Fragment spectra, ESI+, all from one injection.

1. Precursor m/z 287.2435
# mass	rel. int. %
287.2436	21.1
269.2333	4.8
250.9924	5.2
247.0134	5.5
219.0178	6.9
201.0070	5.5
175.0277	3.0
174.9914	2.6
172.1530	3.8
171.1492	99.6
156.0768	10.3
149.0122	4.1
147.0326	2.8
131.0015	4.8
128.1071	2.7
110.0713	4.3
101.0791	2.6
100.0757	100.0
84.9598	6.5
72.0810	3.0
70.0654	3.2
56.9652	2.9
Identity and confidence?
[M+H]+ of C14H30N4O2, probably N1,N12-Diacetylspermine, CC(=O)NCCCNCCCCNCCCNC(C)=O. Class: Carboximidic acids and derivatives. (p = 0.70). RT 0.3 min.
Ranked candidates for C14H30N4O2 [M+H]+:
N1,N12-Diacetylspermine, CC(=O)NCCCNCCCCNCCCNC(C)=O: 70%
something else: 30%
Assigned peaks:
100.0757 C5H10NO+
110.0713 C5H8N3+
156.0768 C6H10N3O2+
171.1492 C9H19N2O+
269.2333 C14H29N4O+ (loss of H2O)
287.2436 precursor

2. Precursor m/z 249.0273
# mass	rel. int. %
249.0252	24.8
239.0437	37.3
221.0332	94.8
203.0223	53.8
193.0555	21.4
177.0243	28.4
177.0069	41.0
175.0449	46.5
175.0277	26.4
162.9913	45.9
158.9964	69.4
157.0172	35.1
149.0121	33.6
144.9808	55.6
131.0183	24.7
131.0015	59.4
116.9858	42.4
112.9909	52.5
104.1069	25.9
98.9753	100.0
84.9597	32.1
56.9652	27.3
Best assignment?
Reads as calcium adduct ion (CaC7H13O7+). This scan alone may not settle the call. (p = 0.88). RT 0.3 min.

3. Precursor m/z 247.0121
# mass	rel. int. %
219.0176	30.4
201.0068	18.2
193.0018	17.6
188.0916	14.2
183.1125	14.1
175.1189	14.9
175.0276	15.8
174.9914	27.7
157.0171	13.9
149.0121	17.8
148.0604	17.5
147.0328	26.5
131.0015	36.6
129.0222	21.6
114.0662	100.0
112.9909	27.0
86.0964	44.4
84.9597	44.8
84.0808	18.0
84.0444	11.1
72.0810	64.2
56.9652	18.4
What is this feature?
Reads as calcium adduct ion (CaC7H11O7+). (p = 0.59). RT 0.3 min.

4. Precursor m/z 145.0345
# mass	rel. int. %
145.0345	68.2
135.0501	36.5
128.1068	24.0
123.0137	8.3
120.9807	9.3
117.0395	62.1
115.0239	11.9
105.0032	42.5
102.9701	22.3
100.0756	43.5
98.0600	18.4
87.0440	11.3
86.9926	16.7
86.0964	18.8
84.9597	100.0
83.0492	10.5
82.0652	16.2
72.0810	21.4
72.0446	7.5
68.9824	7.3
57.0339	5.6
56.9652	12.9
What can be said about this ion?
Losses from the precursor: CO to 117.0395, CH2O to 115.0239. No confident formula. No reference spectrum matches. RT 0.3 min.

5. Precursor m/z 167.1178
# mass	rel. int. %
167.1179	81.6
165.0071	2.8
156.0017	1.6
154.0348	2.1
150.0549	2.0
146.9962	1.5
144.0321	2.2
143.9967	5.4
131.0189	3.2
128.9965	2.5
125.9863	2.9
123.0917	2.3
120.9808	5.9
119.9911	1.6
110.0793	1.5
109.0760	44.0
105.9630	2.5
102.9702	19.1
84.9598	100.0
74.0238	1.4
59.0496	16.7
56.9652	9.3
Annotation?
Tentative composition C9H15N2O+. RT 0.3 min.

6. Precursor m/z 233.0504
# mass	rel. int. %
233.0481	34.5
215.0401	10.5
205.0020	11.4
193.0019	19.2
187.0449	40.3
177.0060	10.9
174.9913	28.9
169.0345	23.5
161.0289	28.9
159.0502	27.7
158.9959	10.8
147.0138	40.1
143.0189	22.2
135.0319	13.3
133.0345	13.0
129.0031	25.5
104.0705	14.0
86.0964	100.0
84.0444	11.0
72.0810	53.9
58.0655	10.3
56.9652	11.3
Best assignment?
Losses from the precursor: H2O to 215.0401, CH2O2 to 187.0449, CH2O2 + H2O to 169.0345, C2H2O3 to 159.0502. No confident formula. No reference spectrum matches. RT 0.3 min.

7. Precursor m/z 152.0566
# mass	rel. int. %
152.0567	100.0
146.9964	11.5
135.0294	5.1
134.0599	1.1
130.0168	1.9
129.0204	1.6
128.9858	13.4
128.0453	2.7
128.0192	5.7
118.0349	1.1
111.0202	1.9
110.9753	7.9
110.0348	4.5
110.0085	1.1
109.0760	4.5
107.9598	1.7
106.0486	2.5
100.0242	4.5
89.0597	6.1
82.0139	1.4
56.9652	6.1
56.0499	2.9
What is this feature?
Tentative composition C5H6N5O+. May be an in-source fragment. RT 0.4 min.

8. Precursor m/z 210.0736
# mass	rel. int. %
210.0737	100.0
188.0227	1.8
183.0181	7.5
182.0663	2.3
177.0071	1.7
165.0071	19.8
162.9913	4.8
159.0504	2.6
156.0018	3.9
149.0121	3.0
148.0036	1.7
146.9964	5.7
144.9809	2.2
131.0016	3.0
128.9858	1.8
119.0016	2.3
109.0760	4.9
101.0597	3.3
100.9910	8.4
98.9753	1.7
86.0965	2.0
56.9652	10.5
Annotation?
Tentative composition C8H13NNaO4+. Another ion of the same compound would help confirm this. RT 0.3 min.

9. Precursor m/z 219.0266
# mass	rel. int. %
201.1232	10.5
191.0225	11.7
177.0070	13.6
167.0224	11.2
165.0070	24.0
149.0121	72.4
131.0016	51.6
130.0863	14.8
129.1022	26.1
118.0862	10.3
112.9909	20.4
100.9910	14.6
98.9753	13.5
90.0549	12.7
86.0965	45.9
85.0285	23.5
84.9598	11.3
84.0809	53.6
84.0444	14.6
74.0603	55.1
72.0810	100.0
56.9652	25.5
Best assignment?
Small ions: 90.0549 C3H8NO2+, 85.0285 C4H5O2+, 84.0444 C4H6NO+, 74.0603 C3H8NO+. No confident formula. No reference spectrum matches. RT 0.3 min.

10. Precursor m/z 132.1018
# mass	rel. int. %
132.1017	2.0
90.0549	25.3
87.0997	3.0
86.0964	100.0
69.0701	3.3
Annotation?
[M+H]+ of C6H13NO2; a weak lead is Leucine, CC(C)CC(N)C(=O)O or something close to it. Class: Carboxylic acids and derivatives. (p = 0.55). RT 0.3 min.
Ranked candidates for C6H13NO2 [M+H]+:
Leucine, CC(C)CC(N)C(=O)O: 55%
Isoleucine, CCC(C)C(N)C(=O)O: 6%
something else: 39%
Assigned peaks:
86.0964 C5H12N+ (loss of CH2O2)
90.0549 C3H8NO2+ (loss of C3H6)
132.1017 precursor

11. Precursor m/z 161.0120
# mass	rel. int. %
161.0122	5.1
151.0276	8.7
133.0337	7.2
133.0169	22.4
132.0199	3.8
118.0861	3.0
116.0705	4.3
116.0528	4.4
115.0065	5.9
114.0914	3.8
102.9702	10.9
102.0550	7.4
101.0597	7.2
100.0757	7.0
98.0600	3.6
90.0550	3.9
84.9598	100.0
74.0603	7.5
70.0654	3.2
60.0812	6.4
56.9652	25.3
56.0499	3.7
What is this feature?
Reads as metal adduct ion. (p = 0.52). RT 0.3 min.

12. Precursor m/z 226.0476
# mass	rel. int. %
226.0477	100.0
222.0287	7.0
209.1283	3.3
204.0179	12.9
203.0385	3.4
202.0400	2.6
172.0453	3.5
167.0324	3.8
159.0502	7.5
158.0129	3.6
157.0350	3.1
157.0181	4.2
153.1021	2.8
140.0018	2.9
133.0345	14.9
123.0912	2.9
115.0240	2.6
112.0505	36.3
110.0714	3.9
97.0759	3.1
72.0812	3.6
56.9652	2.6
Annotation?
Small ions: 112.0505 C4H6N3O+, 110.0714 C5H8N3+, 97.0759 C5H9N2+, 72.0812 C4H10N+. No confident formula. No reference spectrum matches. RT 0.3 min.

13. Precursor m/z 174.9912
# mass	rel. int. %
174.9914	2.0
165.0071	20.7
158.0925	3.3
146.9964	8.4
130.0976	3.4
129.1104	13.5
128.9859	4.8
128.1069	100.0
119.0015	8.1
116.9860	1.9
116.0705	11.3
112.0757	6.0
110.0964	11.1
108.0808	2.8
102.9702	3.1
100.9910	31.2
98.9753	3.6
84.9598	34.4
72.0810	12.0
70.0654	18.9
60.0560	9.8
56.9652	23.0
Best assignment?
Losses from the precursor: C2H2O3 to 100.9910. No confident formula. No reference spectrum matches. RT 0.3 min.

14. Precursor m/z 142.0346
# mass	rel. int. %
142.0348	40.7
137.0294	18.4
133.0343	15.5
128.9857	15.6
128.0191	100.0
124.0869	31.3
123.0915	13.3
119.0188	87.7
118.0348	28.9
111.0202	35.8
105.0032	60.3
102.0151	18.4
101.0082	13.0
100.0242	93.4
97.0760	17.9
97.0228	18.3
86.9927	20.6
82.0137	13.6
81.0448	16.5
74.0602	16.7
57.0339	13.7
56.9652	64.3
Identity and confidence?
Reads as magnesium adduct ion (MgC4H8NO3+). (p = 0.70). RT 0.3 min.

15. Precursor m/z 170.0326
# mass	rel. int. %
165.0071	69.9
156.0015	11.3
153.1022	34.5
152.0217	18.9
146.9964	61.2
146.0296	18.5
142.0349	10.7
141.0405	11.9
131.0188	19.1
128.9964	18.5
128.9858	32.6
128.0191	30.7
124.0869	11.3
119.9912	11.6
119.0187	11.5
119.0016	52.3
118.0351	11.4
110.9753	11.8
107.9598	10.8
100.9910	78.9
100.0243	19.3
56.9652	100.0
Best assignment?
Tentative composition C4H9KN3O2+. Another ion of the same compound would help confirm this. Much of the strong signal is not assigned to this ion. RT 0.3 min.

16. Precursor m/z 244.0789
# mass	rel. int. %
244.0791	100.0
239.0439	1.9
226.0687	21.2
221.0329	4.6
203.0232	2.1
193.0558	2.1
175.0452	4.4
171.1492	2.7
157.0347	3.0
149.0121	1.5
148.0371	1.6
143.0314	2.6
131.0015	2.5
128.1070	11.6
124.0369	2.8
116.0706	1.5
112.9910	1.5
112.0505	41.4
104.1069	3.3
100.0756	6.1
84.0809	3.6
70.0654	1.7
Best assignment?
Tentative composition C8H15NNaO6+. This scan alone may not settle the call. RT 0.3 min.

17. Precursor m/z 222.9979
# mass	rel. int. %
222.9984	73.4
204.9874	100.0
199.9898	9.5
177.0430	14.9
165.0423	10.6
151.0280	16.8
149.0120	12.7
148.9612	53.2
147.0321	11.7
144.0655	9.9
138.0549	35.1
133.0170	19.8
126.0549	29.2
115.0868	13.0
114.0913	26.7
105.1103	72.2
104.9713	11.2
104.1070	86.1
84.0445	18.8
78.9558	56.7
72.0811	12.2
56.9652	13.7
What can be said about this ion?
Losses from the precursor: H2O to 204.9874. No confident formula. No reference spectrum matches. RT 0.3 min.

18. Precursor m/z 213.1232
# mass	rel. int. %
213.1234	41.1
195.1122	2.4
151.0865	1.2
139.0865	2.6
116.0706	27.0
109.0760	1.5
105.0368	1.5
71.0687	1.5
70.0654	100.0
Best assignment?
[M+H]+ of C10H16N2O3; probably Pro-Pro, O=C(O)C1CCCN1C(=O)C1CCCN1 or a near isomer. Class: Carboxylic acids and derivatives. (p = 0.74). RT 0.4 min.
Ranked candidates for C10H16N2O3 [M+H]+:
Pro-Pro, O=C(O)C1CCCN1C(=O)C1CCCN1: 74%
something else: 26%
Assigned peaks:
70.0654 C4H8N+
116.0706 C5H10NO2+ (loss of C5H7NO)
213.1234 precursor

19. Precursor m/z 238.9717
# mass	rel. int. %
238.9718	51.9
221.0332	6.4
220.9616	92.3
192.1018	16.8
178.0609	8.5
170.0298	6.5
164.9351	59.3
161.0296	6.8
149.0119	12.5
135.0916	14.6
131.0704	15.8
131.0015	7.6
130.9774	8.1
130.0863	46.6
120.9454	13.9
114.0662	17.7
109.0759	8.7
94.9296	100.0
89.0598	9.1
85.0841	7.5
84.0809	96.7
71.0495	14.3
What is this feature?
Losses from the precursor: H2O to 220.9616. No confident formula. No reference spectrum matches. RT 0.3 min.

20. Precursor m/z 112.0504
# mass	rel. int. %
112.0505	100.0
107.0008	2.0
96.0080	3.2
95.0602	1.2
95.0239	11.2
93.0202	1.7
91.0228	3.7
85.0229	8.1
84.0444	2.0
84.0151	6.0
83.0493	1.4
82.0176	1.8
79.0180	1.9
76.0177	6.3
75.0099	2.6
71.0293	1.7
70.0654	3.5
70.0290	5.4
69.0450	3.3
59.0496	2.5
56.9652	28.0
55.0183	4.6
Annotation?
C4H6N3O+; most likely C4H5N3O as [M+H]+. No structure assigned. RT 0.4 min.

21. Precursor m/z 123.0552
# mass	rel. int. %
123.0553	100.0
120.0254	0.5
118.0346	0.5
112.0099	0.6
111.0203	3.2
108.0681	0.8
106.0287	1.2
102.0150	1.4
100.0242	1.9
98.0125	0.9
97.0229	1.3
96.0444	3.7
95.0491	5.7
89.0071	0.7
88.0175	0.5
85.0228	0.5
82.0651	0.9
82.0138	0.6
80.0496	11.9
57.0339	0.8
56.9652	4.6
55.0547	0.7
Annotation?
[M+H]+ of C6H6N2O; a weak lead is Nicotinamide, NC(=O)c1cccnc1 or something close to it. RT 0.4 min.

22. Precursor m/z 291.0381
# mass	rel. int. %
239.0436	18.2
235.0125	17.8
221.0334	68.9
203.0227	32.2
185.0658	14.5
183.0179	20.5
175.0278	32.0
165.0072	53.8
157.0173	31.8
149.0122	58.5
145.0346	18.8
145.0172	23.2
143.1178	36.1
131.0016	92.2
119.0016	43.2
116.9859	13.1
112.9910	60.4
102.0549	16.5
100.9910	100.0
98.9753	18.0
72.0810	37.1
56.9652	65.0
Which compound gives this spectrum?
Small ions: 102.0549 C4H8NO2+, 72.0810 C4H10N+. No confident formula. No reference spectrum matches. RT 0.4 min.

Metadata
Source: Homo sapiens
Instrument: Q Exactive
Study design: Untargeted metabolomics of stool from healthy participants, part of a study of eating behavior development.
Clinical group: healthy
Method: C18 RP-UHPLC, Q Exactive, positive mode
Extract: ethanol-water (9:1)
Material: stool
Dataset: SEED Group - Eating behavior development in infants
Keywords: Metabolomics
